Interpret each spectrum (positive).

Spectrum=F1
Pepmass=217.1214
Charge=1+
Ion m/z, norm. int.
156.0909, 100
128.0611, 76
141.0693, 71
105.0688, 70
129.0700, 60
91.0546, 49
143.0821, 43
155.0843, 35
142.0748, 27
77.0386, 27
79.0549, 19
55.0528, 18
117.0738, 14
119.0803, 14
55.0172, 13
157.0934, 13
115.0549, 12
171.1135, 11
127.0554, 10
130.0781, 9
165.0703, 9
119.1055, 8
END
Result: Composition C14H17O2+; not identified further. Retention 214 s.
Assigned peaks: 165.0703: C13H9+ loss of CH8O2; 155.0843: C12H11+ loss of C2H6O2; 141.0693: C11H9+ loss of C3H8O2; 129.0700: C10H9+ loss of C4H8O2; 128.0611: C10H8+•; 127.0554: C10H7+ loss of C4H10O2; 115.0549: C9H7+; 105.0688: C8H9+; 91.0546: C7H7+; 79.0549: C6H7+; 77.0386: C6H5+; 55.0172: C3H3O+

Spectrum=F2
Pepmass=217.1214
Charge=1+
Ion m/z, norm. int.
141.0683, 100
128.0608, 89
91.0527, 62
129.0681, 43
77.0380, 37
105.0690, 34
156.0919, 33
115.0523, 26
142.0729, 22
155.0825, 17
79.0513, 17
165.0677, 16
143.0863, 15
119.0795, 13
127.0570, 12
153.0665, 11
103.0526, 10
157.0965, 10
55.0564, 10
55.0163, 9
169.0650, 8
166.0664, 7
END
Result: Composition C14H17O2+; not identified further. This scan alone may not settle the call. Some main peaks are unassigned, so the spectrum may be mixed. Retention 214 s.

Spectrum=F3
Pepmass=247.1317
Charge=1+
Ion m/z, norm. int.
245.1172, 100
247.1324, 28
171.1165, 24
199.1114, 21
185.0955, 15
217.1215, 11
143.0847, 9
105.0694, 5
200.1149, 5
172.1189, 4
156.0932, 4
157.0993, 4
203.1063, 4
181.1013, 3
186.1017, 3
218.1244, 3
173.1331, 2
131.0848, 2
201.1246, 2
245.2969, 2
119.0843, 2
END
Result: Composition C15H19O3+; not identified further. Retention 215 s.

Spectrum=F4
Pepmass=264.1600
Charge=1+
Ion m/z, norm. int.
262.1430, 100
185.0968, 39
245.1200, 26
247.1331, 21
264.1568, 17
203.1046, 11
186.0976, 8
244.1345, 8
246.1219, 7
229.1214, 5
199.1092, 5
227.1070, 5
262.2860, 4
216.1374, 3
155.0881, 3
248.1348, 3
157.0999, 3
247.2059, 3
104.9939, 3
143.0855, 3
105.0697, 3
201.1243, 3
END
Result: Ion C15H22NO3+, likely [M+NH4]+ of C15H18O3; structure open. Retention 218 s.

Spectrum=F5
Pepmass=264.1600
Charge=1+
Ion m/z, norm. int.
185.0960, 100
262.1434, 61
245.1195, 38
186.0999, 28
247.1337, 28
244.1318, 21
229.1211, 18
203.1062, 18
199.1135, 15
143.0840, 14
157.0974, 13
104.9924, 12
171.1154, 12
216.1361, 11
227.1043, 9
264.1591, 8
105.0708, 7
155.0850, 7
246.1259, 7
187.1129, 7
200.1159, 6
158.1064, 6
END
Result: Ion C15H22NO3+, likely [M+NH4]+ of C15H18O3; structure open. Retention 219 s.

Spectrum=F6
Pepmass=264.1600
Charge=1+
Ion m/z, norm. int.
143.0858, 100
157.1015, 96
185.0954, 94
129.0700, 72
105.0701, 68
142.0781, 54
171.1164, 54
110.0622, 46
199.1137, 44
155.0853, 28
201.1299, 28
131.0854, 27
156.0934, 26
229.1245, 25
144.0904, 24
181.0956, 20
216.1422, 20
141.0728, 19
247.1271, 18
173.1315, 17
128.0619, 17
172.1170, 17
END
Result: Ion C15H22NO3+, likely [M+NH4]+ of C15H18O3; structure open. This scan alone may not settle the call. Retention 219 s.
Assigned peaks: 185.0954: C13H13O+ loss of C2H9NO2; 173.1315: C13H17+ loss of C2H5NO3; 171.1164: C13H15+ loss of C2H7NO3; 157.1015: C12H13+; 156.0934: C12H12+•; 155.0853: C12H11+; 143.0858: C11H11+; 142.0781: C11H10+•; 131.0854: C10H11+; 129.0700: C10H9+; 128.0619: C10H8+•; 105.0701: C8H9+

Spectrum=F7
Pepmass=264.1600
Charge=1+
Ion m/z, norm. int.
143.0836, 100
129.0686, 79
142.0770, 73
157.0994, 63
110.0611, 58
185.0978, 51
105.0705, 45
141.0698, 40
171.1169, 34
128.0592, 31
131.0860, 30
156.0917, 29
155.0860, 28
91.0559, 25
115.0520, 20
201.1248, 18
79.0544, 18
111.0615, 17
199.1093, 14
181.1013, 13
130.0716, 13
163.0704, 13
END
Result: Composition C15H22NO3+; not identified further. This scan alone may not settle the call. Retention 220 s.

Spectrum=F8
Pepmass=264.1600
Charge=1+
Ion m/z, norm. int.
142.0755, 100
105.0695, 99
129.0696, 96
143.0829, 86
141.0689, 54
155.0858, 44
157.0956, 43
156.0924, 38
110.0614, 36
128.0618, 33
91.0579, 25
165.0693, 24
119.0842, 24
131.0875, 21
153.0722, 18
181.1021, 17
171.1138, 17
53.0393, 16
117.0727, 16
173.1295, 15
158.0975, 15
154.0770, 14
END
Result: Ion C15H22NO3+, likely [M+NH4]+ of C15H18O3; structure open. This scan alone may not settle the call. Retention 220 s.
Assigned peaks: 181.1021: C14H13+ loss of CH9NO3; 165.0693: C13H9+ loss of C2H13NO3; 156.0924: C12H12+•; 155.0858: C12H11+; 154.0770: C12H10+•; 141.0689: C11H9+; 129.0696: C10H9+; 128.0618: C10H8+•; 105.0695: C8H9+; 53.0393: C4H5+

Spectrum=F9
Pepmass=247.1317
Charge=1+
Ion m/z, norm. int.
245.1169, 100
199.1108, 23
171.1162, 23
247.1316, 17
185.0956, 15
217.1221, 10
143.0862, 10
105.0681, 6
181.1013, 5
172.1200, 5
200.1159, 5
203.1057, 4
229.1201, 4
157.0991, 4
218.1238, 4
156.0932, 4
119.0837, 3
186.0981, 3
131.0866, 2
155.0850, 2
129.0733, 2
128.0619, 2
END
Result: Composition C15H19O3+; not identified further. Retention 224 s.

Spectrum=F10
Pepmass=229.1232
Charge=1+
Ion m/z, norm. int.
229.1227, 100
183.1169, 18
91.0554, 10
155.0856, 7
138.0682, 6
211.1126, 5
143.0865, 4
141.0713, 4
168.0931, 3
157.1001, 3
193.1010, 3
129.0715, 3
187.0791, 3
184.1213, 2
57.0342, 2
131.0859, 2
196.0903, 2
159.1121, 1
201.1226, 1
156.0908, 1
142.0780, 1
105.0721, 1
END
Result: Composition C15H17O2+; not identified further. This scan alone may not settle the call. Retention 231 s.
Assigned peaks: 229.1227: C15H17O2+ precursor; 211.1126: C15H15O+ loss of H2O; 193.1010: C15H13+ loss of 2 H2O; 183.1169: C14H15+ loss of CH2O2; 168.0931: C13H12+•; 157.1001: C12H13+ loss of C3H4O2; 155.0856: C12H11+ loss of C3H6O2; 143.0865: C11H11+ loss of C4H6O2; 138.0682: C8H10O2+•; 131.0859: C10H11+ loss of C5H6O2; 91.0554: C7H7+; 57.0342: C3H5O+

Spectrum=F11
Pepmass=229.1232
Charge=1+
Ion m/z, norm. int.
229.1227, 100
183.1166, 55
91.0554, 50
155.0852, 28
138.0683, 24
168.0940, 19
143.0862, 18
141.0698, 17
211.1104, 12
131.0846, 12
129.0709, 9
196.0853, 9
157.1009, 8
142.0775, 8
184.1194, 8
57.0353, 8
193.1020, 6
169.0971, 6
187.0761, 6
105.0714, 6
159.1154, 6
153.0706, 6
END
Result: Composition C15H17O2+; not identified further. This scan alone may not settle the call. Retention 231 s.
Assigned peaks: 229.1227: C15H17O2+ precursor; 211.1104: C15H15O+ loss of H2O; 193.1020: C15H13+ loss of 2 H2O; 187.0761: C12H11O2+ loss of C3H6; 183.1166: C14H15+ loss of CH2O2; 168.0940: C13H12+•; 157.1009: C12H13+ loss of C3H4O2; 155.0852: C12H11+ loss of C3H6O2; 153.0706: C12H9+ loss of C3H8O2; 143.0862: C11H11+ loss of C4H6O2; 142.0775: C11H10+•; 141.0698: C11H9+ loss of C4H8O2; 138.0683: C8H10O2+•; 131.0846: C10H11+ loss of C5H6O2; 129.0709: C10H9+; 91.0554: C7H7+

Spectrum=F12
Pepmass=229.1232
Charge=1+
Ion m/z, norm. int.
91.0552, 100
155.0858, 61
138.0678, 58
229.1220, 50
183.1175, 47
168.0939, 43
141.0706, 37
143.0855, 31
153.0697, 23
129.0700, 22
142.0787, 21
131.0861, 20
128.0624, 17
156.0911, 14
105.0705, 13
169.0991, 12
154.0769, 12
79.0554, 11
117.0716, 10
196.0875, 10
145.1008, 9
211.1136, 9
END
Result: Composition C15H17O2+; not identified further. This scan alone may not settle the call. Retention 231 s.
Assigned peaks: 229.1220: C15H17O2+ precursor; 183.1175: C14H15+ loss of CH2O2; 168.0939: C13H12+•; 155.0858: C12H11+ loss of C3H6O2; 154.0769: C12H10+•; 153.0697: C12H9+ loss of C3H8O2; 145.1008: C11H13+ loss of C4H4O2; 143.0855: C11H11+ loss of C4H6O2; 142.0787: C11H10+•; 141.0706: C11H9+ loss of C4H8O2; 138.0678: C8H10O2+•; 131.0861: C10H11+ loss of C5H6O2; 129.0700: C10H9+; 128.0624: C10H8+•; 105.0705: C8H9+; 91.0552: C7H7+; 79.0554: C6H7+

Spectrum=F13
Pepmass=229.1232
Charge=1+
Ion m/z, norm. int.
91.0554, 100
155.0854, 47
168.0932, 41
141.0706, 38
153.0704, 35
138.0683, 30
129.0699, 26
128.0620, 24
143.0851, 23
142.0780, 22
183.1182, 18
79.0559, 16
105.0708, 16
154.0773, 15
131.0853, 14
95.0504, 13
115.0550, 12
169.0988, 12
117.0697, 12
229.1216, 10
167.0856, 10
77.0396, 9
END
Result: Composition C15H17O2+; not identified further. This scan alone may not settle the call. Retention 232 s.
Assigned peaks: 229.1216: C15H17O2+ precursor; 183.1182: C14H15+ loss of CH2O2; 168.0932: C13H12+•; 167.0856: C13H11+ loss of C2H6O2; 155.0854: C12H11+ loss of C3H6O2; 154.0773: C12H10+•; 153.0704: C12H9+ loss of C3H8O2; 143.0851: C11H11+ loss of C4H6O2; 142.0780: C11H10+•; 141.0706: C11H9+ loss of C4H8O2; 138.0683: C8H10O2+•; 131.0853: C10H11+ loss of C5H6O2; 129.0699: C10H9+; 128.0620: C10H8+•; 117.0697: C9H9+; 115.0550: C9H7+; 105.0708: C8H9+; 91.0554: C7H7+; 77.0396: C6H5+

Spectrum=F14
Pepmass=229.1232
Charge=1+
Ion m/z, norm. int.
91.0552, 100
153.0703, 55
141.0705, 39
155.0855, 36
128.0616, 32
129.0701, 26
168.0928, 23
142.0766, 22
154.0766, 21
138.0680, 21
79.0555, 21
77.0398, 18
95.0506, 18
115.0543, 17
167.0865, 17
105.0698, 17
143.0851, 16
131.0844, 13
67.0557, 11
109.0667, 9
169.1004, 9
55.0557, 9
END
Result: Composition C15H17O2+; not identified further. This scan alone may not settle the call. Retention 232 s.
Assigned peaks: 169.1004: C13H13+ loss of C2H4O2; 168.0928: C13H12+•; 167.0865: C13H11+ loss of C2H6O2; 155.0855: C12H11+ loss of C3H6O2; 153.0703: C12H9+ loss of C3H8O2; 143.0851: C11H11+ loss of C4H6O2; 142.0766: C11H10+•; 141.0705: C11H9+ loss of C4H8O2; 138.0680: C8H10O2+•; 131.0844: C10H11+ loss of C5H6O2; 129.0701: C10H9+; 128.0616: C10H8+•; 115.0543: C9H7+; 105.0698: C8H9+; 91.0552: C7H7+; 79.0555: C6H7+

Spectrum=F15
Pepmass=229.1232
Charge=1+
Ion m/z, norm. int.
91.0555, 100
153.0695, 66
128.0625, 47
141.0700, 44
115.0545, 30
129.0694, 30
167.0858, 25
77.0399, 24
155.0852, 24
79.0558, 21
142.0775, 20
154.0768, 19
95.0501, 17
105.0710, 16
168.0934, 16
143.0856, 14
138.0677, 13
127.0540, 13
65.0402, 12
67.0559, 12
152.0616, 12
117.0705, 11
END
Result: Composition C15H17O2+; not identified further. This scan alone may not settle the call. Retention 232 s.
Assigned peaks: 168.0934: C13H12+•; 167.0858: C13H11+ loss of C2H6O2; 155.0852: C12H11+ loss of C3H6O2; 154.0768: C12H10+•; 153.0695: C12H9+ loss of C3H8O2; 152.0616: C12H8+•; 143.0856: C11H11+ loss of C4H6O2; 142.0775: C11H10+•; 141.0700: C11H9+ loss of C4H8O2; 138.0677: C8H10O2+•; 129.0694: C10H9+; 128.0625: C10H8+•; 127.0540: C10H7+; 117.0705: C9H9+; 115.0545: C9H7+; 105.0710: C8H9+; 95.0501: C6H7O+

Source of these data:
Species: Sarcandra glabra
MS platform: 6520B Q-TOF LC/MS
Preparation in this study: Purified compound standards analysed by LC-MS/MS on an Agilent 6520B Q-TOF in positive ion mode.
Run type: standard
Study: Lindenane sesquiterpenoids from Sarcandra glabra
Tags: Sarcandra glabra, Lindenane sesquiterpenoid
